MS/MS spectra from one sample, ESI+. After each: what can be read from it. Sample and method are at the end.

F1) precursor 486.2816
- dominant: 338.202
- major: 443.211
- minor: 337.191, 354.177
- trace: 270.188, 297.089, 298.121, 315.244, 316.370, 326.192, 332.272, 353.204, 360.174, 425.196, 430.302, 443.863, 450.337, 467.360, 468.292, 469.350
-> Best ion formula, uncertain: C28H40NO6+. A better scan would help confirm this. Retention time: 20.5 min.
Assigned peaks: 338.202: C26H26+•

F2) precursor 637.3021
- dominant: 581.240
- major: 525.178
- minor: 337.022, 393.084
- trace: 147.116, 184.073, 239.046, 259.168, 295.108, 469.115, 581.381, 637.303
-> [M+H]+ of C33H50O8P2; best candidate, uncertain: CC(C)(C)c1ccc(OP2(=O)OCC3(CO2)COP(=O)(Oc2ccc(C(C)(C)C)cc2C(C)(C)C)OC3)c(C(C)(C)C)c1. A better scan would help confirm this. Retention time: 20.0 min.
Possible structures for C33H50O8P2 [M+H]+ (probability): CC(C)(C)c1ccc(OP2(=O)OCC3(CO2)COP(=O)(Oc2ccc(C(C)(C)C)cc2C(C)(C)C)OC3)c(C(C)(C)C)c1 (0.60); none of these (0.40)
Assigned peaks: 259.168: C17H23O2+; 337.022: C11H15O8P2+; 393.084: C15H23O8P2+; 469.115: C21H27O8P2+; 525.178: C25H35O8P2+; 581.240: C29H43O8P2+ loss of C4H8; 637.303: C33H51O8P2+ precursor

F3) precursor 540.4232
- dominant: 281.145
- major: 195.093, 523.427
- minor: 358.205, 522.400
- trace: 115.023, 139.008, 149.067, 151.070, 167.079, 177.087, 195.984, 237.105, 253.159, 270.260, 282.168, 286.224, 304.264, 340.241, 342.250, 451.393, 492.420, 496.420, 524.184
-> Best ion formula, uncertain: C31H58NO6+. A better scan would help confirm this. Some main peaks are unassigned, so the spectrum may be mixed. Retention time: 20.5 min.

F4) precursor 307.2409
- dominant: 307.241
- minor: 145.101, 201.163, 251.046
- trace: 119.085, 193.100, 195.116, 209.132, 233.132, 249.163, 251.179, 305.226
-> Neutral losses: C4H8 to 251.179. Small ions: 145.101 C11H13+. Retention time: 20.6 min.

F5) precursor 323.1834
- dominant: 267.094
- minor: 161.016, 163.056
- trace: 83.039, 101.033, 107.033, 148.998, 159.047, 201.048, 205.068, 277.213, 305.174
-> Best ion formula, uncertain: C18H27O5+. A better scan would help confirm this. Some main peaks are unassigned, so the spectrum may be mixed. Retention time: 19.5 min.

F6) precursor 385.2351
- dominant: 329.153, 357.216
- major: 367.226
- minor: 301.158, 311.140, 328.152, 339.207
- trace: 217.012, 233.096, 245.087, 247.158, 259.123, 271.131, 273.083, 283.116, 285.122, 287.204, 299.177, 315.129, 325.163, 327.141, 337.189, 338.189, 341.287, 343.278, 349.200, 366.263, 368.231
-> Best ion formula, uncertain: C24H33O4+. Some main peaks are unassigned, so the spectrum may be mixed. Retention time: 20.1 min.

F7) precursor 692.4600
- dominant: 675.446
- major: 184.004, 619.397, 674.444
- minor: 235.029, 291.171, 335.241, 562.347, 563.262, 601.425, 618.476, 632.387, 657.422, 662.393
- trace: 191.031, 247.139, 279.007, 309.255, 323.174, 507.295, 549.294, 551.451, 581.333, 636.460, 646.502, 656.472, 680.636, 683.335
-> Best ion formula, uncertain: C41H62N3O6+. A better scan would help confirm this. Retention time: 19.8 min.

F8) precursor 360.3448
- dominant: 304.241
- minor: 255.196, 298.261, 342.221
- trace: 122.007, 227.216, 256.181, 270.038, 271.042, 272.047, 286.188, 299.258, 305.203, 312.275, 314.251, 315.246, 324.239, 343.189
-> Best ion formula, uncertain: C21H46NO3+. A better scan would help confirm this. Some main peaks are unassigned, so the spectrum may be mixed. Retention time: 19.7 min.

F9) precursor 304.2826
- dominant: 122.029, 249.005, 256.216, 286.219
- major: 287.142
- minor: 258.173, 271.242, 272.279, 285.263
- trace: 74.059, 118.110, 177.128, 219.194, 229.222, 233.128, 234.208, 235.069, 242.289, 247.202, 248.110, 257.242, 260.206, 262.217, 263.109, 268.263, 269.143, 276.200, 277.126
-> Best ion formula, uncertain: C17H38NO3+. A better scan would help confirm this. Some main peaks are unassigned, so the spectrum may be mixed. Retention time: 20.3 min.

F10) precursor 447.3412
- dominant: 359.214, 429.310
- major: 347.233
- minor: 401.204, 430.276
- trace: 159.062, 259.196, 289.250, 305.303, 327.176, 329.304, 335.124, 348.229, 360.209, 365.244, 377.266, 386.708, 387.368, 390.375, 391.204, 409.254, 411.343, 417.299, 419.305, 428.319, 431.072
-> Best ion formula, uncertain: C26H48NaO4+. A better scan would help confirm this. Some main peaks are unassigned, so the spectrum may be mixed. Retention time: 19.7 min.

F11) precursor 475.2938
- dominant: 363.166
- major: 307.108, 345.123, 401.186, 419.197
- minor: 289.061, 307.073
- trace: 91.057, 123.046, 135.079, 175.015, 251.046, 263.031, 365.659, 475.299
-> Best ion formula, uncertain: C28H44O4P+. Some main peaks are unassigned, so the spectrum may be mixed. Retention time: 20.2 min.

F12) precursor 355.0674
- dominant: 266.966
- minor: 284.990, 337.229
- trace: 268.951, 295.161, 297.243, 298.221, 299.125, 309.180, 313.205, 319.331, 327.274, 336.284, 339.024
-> Likely inorganic or metal-containing ion. A better scan would help confirm this. Retention time: 19.6 min.

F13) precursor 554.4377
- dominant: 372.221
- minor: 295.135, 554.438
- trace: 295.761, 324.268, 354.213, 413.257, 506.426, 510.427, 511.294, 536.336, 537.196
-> Best ion formula, uncertain: C32H60NO6+. A better scan would help confirm this. Some main peaks are unassigned, so the spectrum may be mixed. Retention time: 19.9 min.

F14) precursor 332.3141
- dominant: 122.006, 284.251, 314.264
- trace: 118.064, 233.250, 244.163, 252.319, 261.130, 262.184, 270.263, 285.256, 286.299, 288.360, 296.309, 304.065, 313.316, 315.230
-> Best ion formula, uncertain: C19H42NO3+. A better scan would help confirm this. Some main peaks are unassigned, so the spectrum may be mixed. Retention time: 19.5 min.

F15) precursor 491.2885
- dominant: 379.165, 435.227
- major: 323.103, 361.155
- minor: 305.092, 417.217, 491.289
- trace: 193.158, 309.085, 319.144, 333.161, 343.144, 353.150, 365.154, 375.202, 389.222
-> C28H44O5P+; most likely C28H43O5P as [M+H]+. No structure assigned. Retention time: 20.2 min.
Assigned peaks: 193.158: C13H21O+; 305.092: C16H18O4P+; 323.103: C16H20O5P+; 361.155: C20H26O4P+; 379.165: C20H28O5P+; 417.217: C24H34O4P+ loss of C4H10O; 435.227: C24H36O5P+ loss of C4H8; 491.289: C28H44O5P+ precursor

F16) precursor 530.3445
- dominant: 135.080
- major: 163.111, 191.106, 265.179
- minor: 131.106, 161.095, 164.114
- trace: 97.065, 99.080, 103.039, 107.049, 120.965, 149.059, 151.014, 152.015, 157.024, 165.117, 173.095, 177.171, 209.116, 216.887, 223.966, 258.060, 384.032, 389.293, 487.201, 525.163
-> Small ions: 135.080 C9H11O+, 131.106 C7H15O2+, 99.080 C6H11O+. Retention time: 19.5 min.

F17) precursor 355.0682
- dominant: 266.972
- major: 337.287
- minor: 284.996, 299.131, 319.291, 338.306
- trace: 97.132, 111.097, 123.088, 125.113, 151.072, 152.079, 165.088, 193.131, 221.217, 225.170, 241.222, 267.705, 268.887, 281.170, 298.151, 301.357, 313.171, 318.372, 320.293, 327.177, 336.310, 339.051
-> Likely siloxane background ion. A better scan would help confirm this. Retention time: 20.6 min.

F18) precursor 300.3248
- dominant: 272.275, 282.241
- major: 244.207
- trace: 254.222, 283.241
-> Composition C19H42NO+; not identified further. A better scan would help confirm this. Retention time: 19.9 min.

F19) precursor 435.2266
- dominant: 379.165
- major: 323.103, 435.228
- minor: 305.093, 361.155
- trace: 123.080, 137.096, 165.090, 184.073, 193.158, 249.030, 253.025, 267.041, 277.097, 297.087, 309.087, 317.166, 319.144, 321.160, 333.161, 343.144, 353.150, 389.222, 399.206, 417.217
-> Tentative formulas, best first: C24H36O5P+ 0.39. Neutral losses: C4H8 to 379.165. Retention time: 20.3 min.

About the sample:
Source: Homo sapiens
Acquired on: LTQ Orbitrap Velos
Preparation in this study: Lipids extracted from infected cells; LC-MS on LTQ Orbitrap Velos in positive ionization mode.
Dose: MOI 5
Material: cells
Strain: 2B4
Method: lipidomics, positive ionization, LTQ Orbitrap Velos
Treatment: mock infection
Time: 60 h post-infection
Study: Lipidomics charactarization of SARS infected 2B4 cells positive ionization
